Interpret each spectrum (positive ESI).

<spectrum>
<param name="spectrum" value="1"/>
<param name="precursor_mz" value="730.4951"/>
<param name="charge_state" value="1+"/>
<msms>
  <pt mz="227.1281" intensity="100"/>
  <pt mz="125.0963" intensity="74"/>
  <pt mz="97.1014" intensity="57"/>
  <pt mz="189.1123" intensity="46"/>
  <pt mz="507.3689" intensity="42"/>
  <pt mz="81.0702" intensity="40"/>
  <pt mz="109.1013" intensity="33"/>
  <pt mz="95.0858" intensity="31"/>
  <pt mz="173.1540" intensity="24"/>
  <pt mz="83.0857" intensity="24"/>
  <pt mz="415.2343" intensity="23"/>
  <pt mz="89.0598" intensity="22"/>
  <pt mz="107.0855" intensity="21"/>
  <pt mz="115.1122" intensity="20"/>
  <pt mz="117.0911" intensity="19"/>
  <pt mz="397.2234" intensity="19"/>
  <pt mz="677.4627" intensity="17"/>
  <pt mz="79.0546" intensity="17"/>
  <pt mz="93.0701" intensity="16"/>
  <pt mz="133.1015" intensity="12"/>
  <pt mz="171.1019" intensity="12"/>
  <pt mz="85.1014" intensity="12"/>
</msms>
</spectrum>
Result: Low-mass fragments fit 173.1540 C10H21O2+, 171.1019 C9H15O3+, 117.0911 C6H13O2+, 115.1122 C7H15O+, 109.1013 C8H13+, 107.0855 C8H11+, 97.1014 C7H13+, 95.0858 C7H11+, 93.0701 C7H9+, 89.0598 C4H9O2+, 85.1014 C6H13+, 83.0857 C6H11+, 81.0702 C6H9+, 79.0546 C6H7+. Commonly read as 89.0598 (polyethylene glycol unit), though other structures fit. Candidate ion formulas, none certain: C39H72NO9S+, score 0.26. Observed at 7.0 min.

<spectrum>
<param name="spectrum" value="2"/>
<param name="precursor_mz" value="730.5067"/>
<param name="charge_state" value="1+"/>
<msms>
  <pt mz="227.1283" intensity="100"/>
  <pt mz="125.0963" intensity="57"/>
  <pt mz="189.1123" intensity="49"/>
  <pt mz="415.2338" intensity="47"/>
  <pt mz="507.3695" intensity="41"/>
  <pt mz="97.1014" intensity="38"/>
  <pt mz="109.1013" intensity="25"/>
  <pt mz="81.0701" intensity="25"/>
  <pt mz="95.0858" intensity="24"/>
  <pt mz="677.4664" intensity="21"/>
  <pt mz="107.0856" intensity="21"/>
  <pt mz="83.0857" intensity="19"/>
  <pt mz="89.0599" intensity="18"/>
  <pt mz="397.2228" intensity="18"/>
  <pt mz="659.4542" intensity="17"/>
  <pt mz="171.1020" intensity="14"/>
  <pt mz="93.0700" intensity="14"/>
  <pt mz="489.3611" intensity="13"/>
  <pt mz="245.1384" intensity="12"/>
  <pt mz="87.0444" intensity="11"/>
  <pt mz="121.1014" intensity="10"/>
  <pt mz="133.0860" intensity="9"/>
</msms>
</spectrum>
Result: Low-mass fragments fit 171.1020 C9H15O3+, 109.1013 C8H13+, 107.0856 C8H11+, 97.1014 C7H13+, 95.0858 C7H11+, 93.0700 C7H9+, 89.0599 C4H9O2+, 87.0444 C4H7O2+, 83.0857 C6H11+, 81.0701 C6H9+. Commonly read as 89.0599 (polyethylene glycol unit), though other structures fit. Observed at 7.0 min.

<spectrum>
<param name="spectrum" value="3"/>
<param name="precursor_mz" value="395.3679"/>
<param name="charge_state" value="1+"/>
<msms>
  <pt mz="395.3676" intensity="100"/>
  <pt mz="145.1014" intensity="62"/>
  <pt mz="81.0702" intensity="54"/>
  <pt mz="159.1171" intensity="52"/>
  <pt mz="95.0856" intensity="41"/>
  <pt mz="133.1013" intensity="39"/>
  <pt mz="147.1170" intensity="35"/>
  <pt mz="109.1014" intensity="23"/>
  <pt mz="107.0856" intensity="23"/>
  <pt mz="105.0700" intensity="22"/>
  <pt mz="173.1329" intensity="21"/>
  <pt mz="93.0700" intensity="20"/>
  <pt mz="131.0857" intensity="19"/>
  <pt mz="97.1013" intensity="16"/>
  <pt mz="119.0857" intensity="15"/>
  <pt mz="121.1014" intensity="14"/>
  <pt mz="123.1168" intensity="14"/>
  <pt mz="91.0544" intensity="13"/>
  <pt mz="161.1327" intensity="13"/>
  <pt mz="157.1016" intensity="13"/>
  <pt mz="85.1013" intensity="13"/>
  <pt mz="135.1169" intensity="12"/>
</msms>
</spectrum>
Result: Ion C29H47+, likely [M+H-2H2O]+ of C29H50O2; structure open. Class: Steroids and steroid derivatives. Observed at 7.1 min.
Assigned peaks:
  81.0702 C6H9+
  85.1013 C6H13+
  91.0544 C7H7+
  93.0700 C7H9+
  95.0856 C7H11+
  97.1013 C7H13+
  105.0700 C8H9+
  107.0856 C8H11+
  109.1014 C8H13+
  119.0857 C9H11+
  123.1168 C9H15+
  131.0857 C10H11+
  135.1169 C10H15+
  145.1014 C11H13+
  147.1170 C11H15+
  157.1016 C12H13+
  159.1171 C12H15+
  161.1327 C12H17+
  173.1329 C13H17+
  395.3676 C29H47+ precursor

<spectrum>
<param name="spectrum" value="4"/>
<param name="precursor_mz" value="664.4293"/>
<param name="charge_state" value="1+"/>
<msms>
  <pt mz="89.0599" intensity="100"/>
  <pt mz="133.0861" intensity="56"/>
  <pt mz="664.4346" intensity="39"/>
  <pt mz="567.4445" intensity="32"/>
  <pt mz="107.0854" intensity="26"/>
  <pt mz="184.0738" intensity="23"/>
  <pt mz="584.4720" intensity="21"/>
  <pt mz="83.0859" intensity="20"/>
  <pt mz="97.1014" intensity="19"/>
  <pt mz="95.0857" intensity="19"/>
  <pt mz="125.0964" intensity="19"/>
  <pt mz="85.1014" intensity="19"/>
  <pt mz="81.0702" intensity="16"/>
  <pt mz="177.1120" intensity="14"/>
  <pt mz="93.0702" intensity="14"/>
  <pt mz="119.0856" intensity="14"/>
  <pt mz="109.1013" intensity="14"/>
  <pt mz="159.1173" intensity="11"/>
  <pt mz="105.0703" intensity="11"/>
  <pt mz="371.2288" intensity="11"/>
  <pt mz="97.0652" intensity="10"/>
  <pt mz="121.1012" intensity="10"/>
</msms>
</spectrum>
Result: Best ion formula, uncertain: C30H66NO12S+. A better scan would help confirm this. Observed at 7.0 min.
Possible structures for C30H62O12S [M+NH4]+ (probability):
  CCCCCCCCCCCCCCOCCOCCOCCOCCOCCOCCOCCOCCOS(=O)(=O)O 30%
  other 70%
Assigned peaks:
  81.0702 C6H9+
  83.0859 C6H11+
  85.1014 C6H13+
  89.0599 C4H9O2+
  93.0702 C7H9+
  95.0857 C7H11+
  97.0652 C6H9O+
  97.1014 C7H13+
  105.0703 C8H9+
  107.0854 C8H11+
  109.1013 C8H13+
  119.0856 C9H11+
  159.1173 C12H15+
  177.1120 C8H17O4+
  184.0738 C9H12O4+•
  371.2288 C16H35O9+
  664.4346 C30H66NO12S+ precursor

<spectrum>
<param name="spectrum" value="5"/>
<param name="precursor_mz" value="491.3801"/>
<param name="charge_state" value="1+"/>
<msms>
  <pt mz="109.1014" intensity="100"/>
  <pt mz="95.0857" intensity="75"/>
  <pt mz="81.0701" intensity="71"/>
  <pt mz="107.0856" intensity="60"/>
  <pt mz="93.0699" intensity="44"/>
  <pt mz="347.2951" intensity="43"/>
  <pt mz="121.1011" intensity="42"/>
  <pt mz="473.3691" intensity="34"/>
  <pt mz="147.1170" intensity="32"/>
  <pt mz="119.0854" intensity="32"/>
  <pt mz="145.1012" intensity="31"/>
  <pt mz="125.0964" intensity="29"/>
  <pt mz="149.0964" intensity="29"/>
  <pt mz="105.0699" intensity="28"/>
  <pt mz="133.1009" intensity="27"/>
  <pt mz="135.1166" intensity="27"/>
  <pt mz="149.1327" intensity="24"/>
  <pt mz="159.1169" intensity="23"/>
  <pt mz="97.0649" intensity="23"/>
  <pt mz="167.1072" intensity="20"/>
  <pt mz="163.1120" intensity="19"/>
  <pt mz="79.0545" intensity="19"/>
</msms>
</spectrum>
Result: Neutral losses: H2O to 473.3691. Low-mass fragments fit 167.1072 C10H15O2+, 163.1120 C11H15O+, 159.1169 C12H15+, 149.1327 C11H17+, 149.0964 C10H13O+, 147.1170 C11H15+, 145.1012 C11H13+, 135.1166 C10H15+, 119.0854 C9H11+, 109.1014 C8H13+, 107.0856 C8H11+, 105.0699 C8H9+, 97.0649 C6H9O+, 95.0857 C7H11+, 93.0699 C7H9+, 81.0701 C6H9+, 79.0545 C6H7+. Candidate ion formulas, none certain: C24H51N4O6+, score 0.16. Observed at 7.0 min.

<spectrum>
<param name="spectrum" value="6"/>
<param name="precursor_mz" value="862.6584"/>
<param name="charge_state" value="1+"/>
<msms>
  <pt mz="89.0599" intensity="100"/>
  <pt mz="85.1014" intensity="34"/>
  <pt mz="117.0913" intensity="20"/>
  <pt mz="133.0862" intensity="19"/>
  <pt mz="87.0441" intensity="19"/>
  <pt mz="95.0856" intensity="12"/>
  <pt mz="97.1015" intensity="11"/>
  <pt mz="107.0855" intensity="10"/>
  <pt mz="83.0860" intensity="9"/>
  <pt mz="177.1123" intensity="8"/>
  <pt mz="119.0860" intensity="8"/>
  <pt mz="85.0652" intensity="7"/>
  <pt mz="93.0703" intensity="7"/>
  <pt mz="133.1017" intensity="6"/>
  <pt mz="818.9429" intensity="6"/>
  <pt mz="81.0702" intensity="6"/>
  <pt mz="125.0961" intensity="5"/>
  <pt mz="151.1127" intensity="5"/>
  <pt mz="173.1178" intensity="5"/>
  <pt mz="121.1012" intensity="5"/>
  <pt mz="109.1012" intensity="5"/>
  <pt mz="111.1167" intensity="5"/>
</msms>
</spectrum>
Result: Low-mass fragments fit 173.1178 C9H17O3+, 119.0860 C9H11+, 117.0913 C6H13O2+, 107.0855 C8H11+, 97.1015 C7H13+, 95.0856 C7H11+, 93.0703 C7H9+, 89.0599 C4H9O2+, 87.0441 C4H7O2+, 85.1014 C6H13+, 85.0652 C5H9O+, 83.0860 C6H11+, 81.0702 C6H9+. Commonly read as 89.0599 (polyethylene glycol unit), though other structures fit. Observed at 7.1 min.

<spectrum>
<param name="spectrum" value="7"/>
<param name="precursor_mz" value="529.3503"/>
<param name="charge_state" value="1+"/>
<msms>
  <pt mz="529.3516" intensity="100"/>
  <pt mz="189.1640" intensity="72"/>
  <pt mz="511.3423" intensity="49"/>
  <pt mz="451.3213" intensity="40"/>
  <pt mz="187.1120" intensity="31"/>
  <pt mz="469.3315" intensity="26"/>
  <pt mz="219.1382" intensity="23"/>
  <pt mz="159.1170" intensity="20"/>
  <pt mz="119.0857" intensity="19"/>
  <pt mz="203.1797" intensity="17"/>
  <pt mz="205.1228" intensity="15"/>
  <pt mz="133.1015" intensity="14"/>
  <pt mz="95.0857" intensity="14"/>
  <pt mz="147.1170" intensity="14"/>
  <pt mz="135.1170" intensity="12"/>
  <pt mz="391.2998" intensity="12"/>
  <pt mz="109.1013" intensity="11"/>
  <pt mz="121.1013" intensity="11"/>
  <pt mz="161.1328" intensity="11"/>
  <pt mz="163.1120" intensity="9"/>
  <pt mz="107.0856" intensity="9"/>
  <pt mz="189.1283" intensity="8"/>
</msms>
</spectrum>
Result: Best ion formula, uncertain: C30H50NaO6+. A better scan would help confirm this. Observed at 6.9 min.
Assigned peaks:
  95.0857 C7H11+
  107.0856 C8H11+
  109.1013 C8H13+
  119.0857 C9H11+
  135.1170 C10H15+
  147.1170 C11H15+
  159.1170 C12H15+
  161.1328 C12H17+
  163.1120 C11H15O+
  187.1120 C13H15O+
  189.1283 C13H17O+
  189.1640 C14H21+
  203.1797 C15H23+
  205.1228 C13H17O2+
  219.1382 C14H19O2+
  391.2998 C28H39O+ loss of C2H11NaO5
  451.3213 C30H43O3+ loss of H7NaO3
  469.3315 C30H45O4+ loss of H5NaO2
  529.3516 C30H50NaO6+ precursor

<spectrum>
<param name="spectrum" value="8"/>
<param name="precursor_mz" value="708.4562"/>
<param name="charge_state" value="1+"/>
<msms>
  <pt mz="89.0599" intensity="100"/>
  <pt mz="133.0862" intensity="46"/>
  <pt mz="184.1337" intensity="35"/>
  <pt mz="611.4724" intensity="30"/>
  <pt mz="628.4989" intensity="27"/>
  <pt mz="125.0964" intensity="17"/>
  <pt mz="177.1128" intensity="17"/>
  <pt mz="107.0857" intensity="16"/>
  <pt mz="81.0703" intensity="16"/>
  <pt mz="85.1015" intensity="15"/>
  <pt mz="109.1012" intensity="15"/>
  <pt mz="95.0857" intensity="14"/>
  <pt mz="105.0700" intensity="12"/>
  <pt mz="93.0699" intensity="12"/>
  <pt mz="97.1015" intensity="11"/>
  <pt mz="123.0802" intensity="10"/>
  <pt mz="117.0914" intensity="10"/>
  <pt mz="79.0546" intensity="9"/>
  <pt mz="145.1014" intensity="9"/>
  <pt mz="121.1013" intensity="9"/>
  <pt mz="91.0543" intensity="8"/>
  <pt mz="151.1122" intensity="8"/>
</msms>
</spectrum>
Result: Best ion formula, uncertain: C32H70NO13S+. A better scan would help confirm this. Observed at 7.0 min.
Assigned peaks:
  79.0546 C6H7+
  81.0703 C6H9+
  85.1015 C6H13+
  89.0599 C4H9O2+
  91.0543 C7H7+
  93.0699 C7H9+
  95.0857 C7H11+
  97.1015 C7H13+
  105.0700 C8H9+
  107.0857 C8H11+
  109.1012 C8H13+
  117.0914 C6H13O2+
  145.1014 C11H13+
  151.1122 C10H15O+
  177.1128 C8H17O4+
  184.1337 C10H18NO2+
  611.4724 C32H67O10+ loss of H3NO3S

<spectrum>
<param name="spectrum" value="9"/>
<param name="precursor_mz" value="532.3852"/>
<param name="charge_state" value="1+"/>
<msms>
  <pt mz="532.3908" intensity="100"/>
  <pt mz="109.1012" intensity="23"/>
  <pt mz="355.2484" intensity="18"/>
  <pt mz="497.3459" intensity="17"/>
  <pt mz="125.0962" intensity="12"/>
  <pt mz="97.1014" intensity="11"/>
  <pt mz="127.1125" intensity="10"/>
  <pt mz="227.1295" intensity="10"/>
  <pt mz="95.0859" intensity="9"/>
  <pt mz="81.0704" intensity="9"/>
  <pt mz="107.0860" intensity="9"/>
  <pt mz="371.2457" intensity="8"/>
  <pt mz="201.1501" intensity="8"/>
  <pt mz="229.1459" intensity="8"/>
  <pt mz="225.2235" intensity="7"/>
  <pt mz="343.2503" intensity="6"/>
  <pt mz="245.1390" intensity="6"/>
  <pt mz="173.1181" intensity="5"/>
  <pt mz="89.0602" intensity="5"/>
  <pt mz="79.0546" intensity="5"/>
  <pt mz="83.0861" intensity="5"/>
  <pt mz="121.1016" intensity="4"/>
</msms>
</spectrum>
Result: Low-mass fragments fit 173.1181 C9H17O3+, 127.1125 C8H15O+, 109.1012 C8H13+, 107.0860 C8H11+, 97.1014 C7H13+, 95.0859 C7H11+, 89.0602 C4H9O2+, 83.0861 C6H11+, 81.0704 C6H9+, 79.0546 C6H7+. Commonly read as 89.0602 (polyethylene glycol unit), though other structures fit. Observed at 6.8 min.

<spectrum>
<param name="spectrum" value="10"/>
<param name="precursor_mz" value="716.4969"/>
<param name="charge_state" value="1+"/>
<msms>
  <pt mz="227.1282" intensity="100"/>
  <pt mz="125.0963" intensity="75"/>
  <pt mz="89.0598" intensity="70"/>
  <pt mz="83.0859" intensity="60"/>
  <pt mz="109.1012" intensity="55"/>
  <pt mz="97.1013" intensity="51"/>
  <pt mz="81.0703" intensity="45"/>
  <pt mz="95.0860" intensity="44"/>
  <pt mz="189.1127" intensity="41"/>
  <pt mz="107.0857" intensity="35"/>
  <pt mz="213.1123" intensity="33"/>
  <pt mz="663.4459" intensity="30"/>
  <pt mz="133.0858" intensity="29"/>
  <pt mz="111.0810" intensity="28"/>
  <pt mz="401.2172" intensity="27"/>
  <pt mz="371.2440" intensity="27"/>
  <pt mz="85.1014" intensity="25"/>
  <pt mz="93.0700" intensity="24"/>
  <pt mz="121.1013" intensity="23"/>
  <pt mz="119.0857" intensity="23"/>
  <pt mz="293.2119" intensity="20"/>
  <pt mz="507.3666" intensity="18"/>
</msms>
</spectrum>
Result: Ion C38H70NO11+, likely [M+NH4]+ of C38H66O11; structure open. A better scan would help confirm this. Observed at 6.9 min.
Assigned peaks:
  81.0703 C6H9+
  83.0859 C6H11+
  85.1014 C6H13+
  93.0700 C7H9+
  95.0860 C7H11+
  97.1013 C7H13+
  107.0857 C8H11+
  109.1012 C8H13+
  111.0810 C7H11O+
  119.0857 C9H11+
  189.1127 C9H17O4+
  213.1123 C11H17O4+
  227.1282 C12H19O4+
  293.2119 C18H29O3+
  371.2440 C20H35O6+
  401.2172 C20H33O8+
  663.4459 C38H63O9+ loss of 2 H2O + NH3

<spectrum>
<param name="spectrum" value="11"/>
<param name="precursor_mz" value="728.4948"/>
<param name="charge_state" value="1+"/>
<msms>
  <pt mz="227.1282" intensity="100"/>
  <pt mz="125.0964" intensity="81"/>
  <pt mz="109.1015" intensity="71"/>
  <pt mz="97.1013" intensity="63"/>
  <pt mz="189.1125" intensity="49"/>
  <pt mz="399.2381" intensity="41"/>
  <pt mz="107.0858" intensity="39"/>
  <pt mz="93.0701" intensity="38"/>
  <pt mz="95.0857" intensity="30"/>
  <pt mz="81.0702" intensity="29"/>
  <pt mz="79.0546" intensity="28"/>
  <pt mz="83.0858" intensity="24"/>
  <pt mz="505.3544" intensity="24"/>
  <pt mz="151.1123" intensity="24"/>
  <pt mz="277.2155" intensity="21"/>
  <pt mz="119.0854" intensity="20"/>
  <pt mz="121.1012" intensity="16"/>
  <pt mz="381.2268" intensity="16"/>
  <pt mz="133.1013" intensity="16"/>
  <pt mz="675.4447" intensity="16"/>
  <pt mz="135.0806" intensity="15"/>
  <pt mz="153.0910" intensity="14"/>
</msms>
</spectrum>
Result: Best ion formula, uncertain: C39H70NO11+. Observed at 6.9 min.
Assigned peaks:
  79.0546 C6H7+
  81.0702 C6H9+
  83.0858 C6H11+
  93.0701 C7H9+
  95.0857 C7H11+
  97.1013 C7H13+
  107.0858 C8H11+
  109.1015 C8H13+
  119.0854 C9H11+
  151.1123 C10H15O+
  153.0910 C9H13O2+
  189.1125 C9H17O4+
  227.1282 C12H19O4+
  381.2268 C21H33O6+
  399.2381 C21H35O7+
  505.3544 C30H49O6+

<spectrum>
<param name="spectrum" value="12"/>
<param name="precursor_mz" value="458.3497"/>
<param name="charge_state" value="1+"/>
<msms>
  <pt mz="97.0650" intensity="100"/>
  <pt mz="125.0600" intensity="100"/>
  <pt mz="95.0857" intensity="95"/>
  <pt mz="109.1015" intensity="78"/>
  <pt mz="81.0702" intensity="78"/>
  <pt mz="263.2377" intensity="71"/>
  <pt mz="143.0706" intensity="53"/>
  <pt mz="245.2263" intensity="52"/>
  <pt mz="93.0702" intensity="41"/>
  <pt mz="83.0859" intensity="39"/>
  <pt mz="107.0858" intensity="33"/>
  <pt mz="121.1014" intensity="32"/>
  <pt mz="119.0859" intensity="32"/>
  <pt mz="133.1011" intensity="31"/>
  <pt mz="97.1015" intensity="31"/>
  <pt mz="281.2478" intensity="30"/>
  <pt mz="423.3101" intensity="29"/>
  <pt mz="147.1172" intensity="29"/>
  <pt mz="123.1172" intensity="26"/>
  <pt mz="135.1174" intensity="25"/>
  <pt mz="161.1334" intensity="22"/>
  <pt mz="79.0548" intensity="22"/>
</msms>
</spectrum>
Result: Low-mass fragments fit 147.1172 C11H15+, 143.0706 C7H11O3+, 135.1174 C10H15+, 125.0600 C7H9O2+, 123.1172 C9H15+, 119.0859 C9H11+, 109.1015 C8H13+, 107.0858 C8H11+, 97.1015 C7H13+, 97.0650 C6H9O+, 95.0857 C7H11+, 93.0702 C7H9+, 83.0859 C6H11+, 81.0702 C6H9+, 79.0548 C6H7+. Candidate ion formulas, none certain: C25H48NO6+, score 0.45. Observed at 6.9 min.

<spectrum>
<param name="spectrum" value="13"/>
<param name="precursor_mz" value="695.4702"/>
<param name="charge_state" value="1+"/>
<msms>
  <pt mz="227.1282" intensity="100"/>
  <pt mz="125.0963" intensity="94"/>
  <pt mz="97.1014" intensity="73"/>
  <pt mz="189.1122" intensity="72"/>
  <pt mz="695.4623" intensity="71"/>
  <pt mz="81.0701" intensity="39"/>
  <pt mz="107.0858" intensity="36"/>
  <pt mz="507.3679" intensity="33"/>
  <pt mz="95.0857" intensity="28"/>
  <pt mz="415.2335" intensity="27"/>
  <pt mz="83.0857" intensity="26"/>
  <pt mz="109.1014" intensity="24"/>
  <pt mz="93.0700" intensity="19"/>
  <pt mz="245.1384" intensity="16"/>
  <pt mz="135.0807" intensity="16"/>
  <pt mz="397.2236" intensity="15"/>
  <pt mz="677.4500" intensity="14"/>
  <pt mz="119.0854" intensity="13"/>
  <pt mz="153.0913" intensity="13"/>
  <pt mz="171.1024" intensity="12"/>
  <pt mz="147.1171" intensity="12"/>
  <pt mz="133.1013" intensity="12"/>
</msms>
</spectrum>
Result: Best ion formula, uncertain: C35H69NO10P+. The selected precursor is its M+1 isotope peak. Observed at 7.1 min.

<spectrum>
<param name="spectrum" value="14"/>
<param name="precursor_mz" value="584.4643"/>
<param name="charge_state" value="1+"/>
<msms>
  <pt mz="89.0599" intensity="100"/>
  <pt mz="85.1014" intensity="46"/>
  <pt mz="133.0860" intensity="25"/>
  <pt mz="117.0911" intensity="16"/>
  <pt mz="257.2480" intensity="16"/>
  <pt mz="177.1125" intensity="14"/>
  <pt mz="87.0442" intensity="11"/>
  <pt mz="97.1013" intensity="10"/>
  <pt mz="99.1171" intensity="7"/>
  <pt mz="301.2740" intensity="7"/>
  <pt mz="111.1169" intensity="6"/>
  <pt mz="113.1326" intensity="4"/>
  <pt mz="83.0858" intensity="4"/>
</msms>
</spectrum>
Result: Low-mass fragments fit 117.0911 C6H13O2+, 111.1169 C8H15+, 99.1171 C7H15+, 97.1013 C7H13+, 89.0599 C4H9O2+, 87.0442 C4H7O2+, 85.1014 C6H13+. Commonly read as 89.0599 (polyethylene glycol unit), though other structures fit. Observed at 7.0 min.

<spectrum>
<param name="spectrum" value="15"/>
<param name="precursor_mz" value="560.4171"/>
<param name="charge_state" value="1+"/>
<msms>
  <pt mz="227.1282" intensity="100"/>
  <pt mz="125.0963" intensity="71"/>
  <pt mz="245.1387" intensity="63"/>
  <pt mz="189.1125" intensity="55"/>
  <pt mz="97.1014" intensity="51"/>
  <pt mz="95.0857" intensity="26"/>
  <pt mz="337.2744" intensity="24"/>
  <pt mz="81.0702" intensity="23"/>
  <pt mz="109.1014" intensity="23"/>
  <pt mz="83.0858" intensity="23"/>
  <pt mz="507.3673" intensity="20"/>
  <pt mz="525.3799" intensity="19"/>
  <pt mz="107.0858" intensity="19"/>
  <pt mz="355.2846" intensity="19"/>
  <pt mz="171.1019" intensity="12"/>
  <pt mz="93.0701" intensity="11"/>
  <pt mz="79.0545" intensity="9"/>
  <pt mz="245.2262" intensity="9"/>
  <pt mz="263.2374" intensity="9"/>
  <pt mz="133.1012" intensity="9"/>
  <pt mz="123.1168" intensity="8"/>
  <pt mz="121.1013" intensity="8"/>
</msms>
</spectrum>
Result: Best ion formula, uncertain: C30H58NO8+. Observed at 7.0 min.
Assigned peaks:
  79.0545 C6H7+
  81.0702 C6H9+
  83.0858 C6H11+
  93.0701 C7H9+
  95.0857 C7H11+
  97.1014 C7H13+
  107.0858 C8H11+
  109.1014 C8H13+
  123.1168 C9H15+
  171.1019 C9H15O3+
  189.1125 C9H17O4+
  227.1282 C12H19O4+
  245.1387 C12H21O5+
  245.2262 C18H29+
  263.2374 C18H31O+
  337.2744 C21H37O3+
  355.2846 C21H39O4+
  507.3673 C30H51O6+ loss of 2 H2O + NH3
  525.3799 C30H53O7+ loss of H2O + NH3

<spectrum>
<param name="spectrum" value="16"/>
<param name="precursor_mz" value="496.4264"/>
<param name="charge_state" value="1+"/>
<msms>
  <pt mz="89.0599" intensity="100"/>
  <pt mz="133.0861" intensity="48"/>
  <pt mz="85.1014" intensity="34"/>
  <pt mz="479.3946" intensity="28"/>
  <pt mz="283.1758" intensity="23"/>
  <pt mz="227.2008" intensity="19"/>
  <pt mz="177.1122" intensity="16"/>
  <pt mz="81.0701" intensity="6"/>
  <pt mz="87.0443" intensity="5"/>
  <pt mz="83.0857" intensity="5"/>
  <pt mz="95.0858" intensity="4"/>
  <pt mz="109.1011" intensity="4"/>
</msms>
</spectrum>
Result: Low-mass fragments fit 89.0599 C4H9O2+, 87.0443 C4H7O2+, 85.1014 C6H13+, 83.0857 C6H11+, 81.0701 C6H9+. Commonly read as 89.0599 (polyethylene glycol unit), though other structures fit. Observed at 6.8 min.

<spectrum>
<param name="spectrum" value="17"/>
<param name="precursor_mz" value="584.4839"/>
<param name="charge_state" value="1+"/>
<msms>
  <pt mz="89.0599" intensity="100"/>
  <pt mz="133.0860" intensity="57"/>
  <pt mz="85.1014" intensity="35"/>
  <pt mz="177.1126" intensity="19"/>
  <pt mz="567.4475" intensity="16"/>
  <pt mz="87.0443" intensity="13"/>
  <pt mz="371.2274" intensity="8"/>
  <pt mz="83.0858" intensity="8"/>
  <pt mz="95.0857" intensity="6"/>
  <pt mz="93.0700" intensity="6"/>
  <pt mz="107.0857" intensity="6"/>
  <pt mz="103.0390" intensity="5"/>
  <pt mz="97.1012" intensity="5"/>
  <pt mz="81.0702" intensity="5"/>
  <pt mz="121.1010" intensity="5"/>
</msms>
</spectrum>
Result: Low-mass fragments fit 107.0857 C8H11+, 103.0390 C4H7O3+, 95.0857 C7H11+, 93.0700 C7H9+, 89.0599 C4H9O2+, 87.0443 C4H7O2+, 85.1014 C6H13+, 83.0858 C6H11+. Commonly read as 89.0599 (polyethylene glycol unit), though other structures fit. Observed at 6.8 min.

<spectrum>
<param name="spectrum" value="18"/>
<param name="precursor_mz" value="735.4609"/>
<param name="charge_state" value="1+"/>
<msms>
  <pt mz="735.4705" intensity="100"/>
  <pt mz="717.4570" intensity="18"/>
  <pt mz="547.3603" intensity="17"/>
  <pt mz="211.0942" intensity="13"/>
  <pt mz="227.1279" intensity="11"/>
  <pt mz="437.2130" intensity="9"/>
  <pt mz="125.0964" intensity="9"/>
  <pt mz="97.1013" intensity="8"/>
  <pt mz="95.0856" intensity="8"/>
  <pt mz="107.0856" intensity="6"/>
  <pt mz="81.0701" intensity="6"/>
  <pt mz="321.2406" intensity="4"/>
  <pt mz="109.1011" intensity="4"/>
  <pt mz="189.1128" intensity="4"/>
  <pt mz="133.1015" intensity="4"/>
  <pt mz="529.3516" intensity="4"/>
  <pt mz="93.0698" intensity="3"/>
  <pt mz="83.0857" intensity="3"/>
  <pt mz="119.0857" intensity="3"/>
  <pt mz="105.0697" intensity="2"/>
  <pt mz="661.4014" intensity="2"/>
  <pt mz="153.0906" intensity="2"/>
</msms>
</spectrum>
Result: Low-mass fragments fit 119.0857 C9H11+, 109.1011 C8H13+, 107.0856 C8H11+, 105.0697 C8H9+, 97.1013 C7H13+, 95.0856 C7H11+, 93.0698 C7H9+, 83.0857 C6H11+, 81.0701 C6H9+. Observed at 7.1 min.

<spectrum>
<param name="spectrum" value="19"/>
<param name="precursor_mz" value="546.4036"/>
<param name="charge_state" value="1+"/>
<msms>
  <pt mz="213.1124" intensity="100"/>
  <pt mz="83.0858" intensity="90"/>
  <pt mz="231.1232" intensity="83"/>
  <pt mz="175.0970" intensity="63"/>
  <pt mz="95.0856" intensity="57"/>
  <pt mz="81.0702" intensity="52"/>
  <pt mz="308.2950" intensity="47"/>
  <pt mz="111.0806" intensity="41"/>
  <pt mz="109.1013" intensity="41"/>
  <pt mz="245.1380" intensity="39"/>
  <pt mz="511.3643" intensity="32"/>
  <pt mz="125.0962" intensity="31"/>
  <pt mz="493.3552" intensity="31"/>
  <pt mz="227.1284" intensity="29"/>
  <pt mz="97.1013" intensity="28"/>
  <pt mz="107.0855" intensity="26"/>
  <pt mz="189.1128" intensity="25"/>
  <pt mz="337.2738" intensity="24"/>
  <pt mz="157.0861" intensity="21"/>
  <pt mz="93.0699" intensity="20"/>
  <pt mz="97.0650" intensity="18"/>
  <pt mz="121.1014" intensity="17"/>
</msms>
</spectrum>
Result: Low-mass fragments fit 157.0861 C8H13O3+, 111.0806 C7H11O+, 109.1013 C8H13+, 107.0855 C8H11+, 97.1013 C7H13+, 97.0650 C6H9O+, 95.0856 C7H11+, 93.0699 C7H9+, 83.0858 C6H11+, 81.0702 C6H9+. Observed at 6.8 min.

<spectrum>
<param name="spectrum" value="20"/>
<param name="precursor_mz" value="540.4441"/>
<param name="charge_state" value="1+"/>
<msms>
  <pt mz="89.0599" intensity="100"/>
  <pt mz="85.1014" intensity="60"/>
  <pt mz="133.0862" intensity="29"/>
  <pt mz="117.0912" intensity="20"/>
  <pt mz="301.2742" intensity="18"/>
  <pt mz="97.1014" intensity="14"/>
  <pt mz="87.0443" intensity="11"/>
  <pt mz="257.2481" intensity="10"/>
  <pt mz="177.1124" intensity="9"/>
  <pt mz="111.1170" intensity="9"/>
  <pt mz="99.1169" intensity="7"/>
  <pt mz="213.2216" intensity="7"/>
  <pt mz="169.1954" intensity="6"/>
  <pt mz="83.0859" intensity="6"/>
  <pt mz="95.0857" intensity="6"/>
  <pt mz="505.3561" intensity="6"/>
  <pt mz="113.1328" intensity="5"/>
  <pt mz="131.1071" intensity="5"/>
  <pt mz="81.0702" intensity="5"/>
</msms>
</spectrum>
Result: Low-mass fragments fit 169.1954 C12H25+, 131.1071 C7H15O2+, 117.0912 C6H13O2+, 113.1328 C8H17+, 111.1170 C8H15+, 99.1169 C7H15+, 97.1014 C7H13+, 95.0857 C7H11+, 89.0599 C4H9O2+, 87.0443 C4H7O2+, 85.1014 C6H13+, 83.0859 C6H11+. Commonly read as 89.0599 (polyethylene glycol unit), though other structures fit. Observed at 7.1 min.

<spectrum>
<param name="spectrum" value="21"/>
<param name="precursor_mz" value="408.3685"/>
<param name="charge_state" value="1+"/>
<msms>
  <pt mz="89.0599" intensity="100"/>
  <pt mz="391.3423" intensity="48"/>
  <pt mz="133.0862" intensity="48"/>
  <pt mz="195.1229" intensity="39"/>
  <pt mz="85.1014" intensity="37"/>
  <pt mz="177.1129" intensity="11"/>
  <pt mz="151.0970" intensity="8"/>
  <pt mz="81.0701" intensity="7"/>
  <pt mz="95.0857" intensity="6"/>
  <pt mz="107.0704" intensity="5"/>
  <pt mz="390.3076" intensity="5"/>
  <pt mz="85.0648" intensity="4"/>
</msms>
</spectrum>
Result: Tentatively 2-[2-[2-(2-tetradecoxyethoxy)ethoxy]ethoxy]ethanol, CCCCCCCCCCCCCCOCCOCCOCCOCCO or a related isomer (C22H46O5, [M+NH4]+). Class: Organooxygen compounds. Observed at 6.8 min.
Possible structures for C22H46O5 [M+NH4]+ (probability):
  2-[2-[2-(2-tetradecoxyethoxy)ethoxy]ethoxy]ethanol, CCCCCCCCCCCCCCOCCOCCOCCOCCO 68%
  other 32%
Assigned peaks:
  81.0701 C6H9+
  85.0648 C5H9O+
  85.1014 C6H13+
  95.0857 C7H11+
  107.0704 C4H11O3+
  151.0970 C6H15O4+
  195.1229 C8H19O5+
  391.3423 C22H47O5+ loss of NH3

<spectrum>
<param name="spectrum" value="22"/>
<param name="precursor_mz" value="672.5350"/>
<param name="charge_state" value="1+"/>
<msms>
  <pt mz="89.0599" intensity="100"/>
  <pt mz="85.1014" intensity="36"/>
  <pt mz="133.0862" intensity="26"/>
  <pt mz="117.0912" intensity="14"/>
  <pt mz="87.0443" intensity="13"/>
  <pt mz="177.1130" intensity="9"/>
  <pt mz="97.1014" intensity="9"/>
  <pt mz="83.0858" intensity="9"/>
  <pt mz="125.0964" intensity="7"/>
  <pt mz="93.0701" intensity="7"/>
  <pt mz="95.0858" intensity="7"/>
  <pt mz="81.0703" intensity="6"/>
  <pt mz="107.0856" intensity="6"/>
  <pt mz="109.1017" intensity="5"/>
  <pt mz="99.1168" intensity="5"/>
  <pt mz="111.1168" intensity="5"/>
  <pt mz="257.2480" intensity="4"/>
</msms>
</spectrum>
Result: Low-mass fragments fit 117.0912 C6H13O2+, 109.1017 C8H13+, 107.0856 C8H11+, 99.1168 C7H15+, 97.1014 C7H13+, 95.0858 C7H11+, 93.0701 C7H9+, 89.0599 C4H9O2+, 87.0443 C4H7O2+, 85.1014 C6H13+, 83.0858 C6H11+, 81.0703 C6H9+. Commonly read as 89.0599 (polyethylene glycol unit), though other structures fit. Observed at 7.0 min.

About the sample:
Source given for the study: Homo sapiens
Acquired on: Q Exactive
Preparation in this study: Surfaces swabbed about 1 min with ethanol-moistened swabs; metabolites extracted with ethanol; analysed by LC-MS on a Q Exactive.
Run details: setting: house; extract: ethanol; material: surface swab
Title: Homechem LCMS data
Repository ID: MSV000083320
